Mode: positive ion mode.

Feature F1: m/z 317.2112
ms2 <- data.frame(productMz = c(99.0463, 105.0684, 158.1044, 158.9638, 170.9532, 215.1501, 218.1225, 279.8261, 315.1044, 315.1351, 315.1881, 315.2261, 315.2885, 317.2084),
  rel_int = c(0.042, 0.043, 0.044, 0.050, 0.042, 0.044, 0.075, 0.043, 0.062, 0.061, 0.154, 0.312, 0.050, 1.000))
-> Ion formula probably C20H29O3+. This scan alone may not settle the call. tR 334 s.

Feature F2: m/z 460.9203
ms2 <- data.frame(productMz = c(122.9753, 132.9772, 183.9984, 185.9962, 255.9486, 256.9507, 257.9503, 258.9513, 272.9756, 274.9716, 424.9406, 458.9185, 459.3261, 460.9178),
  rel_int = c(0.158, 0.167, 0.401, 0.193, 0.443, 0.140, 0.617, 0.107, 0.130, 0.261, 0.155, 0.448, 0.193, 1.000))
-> Reads as inorganic or metal-containing ion. Confidence 0.80. tR 357 s.

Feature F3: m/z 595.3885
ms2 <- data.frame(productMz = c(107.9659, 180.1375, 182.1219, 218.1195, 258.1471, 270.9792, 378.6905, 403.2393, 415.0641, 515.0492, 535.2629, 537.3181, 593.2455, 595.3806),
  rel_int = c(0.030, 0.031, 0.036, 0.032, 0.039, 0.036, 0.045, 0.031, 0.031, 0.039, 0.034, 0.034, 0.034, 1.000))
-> Ion formula probably C31H56NaO9+. Another ion of the same compound would help confirm this. tR 378 s.

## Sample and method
Source: Cyanobacteria
Mass spectrometer: maXis
Preparation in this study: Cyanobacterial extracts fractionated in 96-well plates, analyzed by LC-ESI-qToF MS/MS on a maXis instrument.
This injection: method: LC-ESI-qToF MS/MS, maXis
Data set: Cyanobacteria
MassIVE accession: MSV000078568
